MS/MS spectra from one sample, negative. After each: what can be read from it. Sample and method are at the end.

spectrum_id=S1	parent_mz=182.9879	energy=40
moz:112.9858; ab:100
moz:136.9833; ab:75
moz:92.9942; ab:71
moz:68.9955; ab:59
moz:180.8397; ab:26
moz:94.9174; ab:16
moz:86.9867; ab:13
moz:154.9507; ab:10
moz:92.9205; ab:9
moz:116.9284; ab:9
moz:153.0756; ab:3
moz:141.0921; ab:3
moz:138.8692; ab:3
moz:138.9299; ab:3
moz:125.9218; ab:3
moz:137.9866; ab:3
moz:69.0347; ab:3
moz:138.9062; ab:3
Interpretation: Ion formula C3HF6O2-; adduct and structure open. A better scan would help confirm this. The spectrum may be mixed. Elutes at 374 s.

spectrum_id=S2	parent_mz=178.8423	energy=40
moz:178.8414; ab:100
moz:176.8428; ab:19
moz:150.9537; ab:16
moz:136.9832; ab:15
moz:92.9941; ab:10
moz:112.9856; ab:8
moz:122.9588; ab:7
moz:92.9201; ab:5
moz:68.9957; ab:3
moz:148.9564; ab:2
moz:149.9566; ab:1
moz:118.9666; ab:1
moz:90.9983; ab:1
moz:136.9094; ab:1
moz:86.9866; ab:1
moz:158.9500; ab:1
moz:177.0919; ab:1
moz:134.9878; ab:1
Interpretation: Reads as inorganic or metal-containing ion. Elutes at 374 s.

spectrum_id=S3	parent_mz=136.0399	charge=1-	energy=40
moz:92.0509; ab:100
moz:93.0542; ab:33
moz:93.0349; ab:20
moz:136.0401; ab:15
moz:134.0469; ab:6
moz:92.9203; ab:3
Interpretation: Neutral losses: HNCO to 93.0349, CO2 to 92.0509. Elutes at 374 s.

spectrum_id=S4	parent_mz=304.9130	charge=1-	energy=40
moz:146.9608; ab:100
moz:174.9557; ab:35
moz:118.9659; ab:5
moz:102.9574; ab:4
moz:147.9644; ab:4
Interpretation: Reads as inorganic or metal-containing ion. Elutes at 375 s.

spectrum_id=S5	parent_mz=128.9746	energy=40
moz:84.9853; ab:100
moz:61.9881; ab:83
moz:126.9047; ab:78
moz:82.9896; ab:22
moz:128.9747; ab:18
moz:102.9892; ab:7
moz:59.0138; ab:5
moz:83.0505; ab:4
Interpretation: Neutral losses: CO2 to 84.9853. Elutes at 375 s.

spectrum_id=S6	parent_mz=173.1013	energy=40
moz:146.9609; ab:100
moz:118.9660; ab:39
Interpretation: Reads as inorganic or metal-containing ion. The spectrum may be mixed. Elutes at 375 s.

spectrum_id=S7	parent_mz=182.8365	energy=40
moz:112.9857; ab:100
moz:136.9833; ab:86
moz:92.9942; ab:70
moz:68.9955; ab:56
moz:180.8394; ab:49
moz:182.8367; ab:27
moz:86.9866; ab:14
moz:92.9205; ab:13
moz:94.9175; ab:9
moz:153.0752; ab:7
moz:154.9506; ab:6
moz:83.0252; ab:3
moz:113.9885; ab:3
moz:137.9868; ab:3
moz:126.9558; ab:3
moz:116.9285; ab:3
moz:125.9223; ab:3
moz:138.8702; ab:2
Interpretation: Reads as inorganic or metal-containing ion. The spectrum may be mixed. Elutes at 375 s.

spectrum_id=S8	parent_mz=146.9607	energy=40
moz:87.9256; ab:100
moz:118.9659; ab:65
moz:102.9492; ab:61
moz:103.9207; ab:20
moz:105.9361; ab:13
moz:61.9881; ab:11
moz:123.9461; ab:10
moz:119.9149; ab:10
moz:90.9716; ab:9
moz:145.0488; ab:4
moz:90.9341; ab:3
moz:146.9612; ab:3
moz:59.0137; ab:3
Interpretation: Reads as inorganic or metal-containing ion. The spectrum may be mixed. Elutes at 376 s.

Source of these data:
Species: Caenorhabditis elegans
Fraction: 4.5-5 min
Treatment: heat shock
Method: negative mode
This injection: fractionation: fraction 4.5-5 min
Data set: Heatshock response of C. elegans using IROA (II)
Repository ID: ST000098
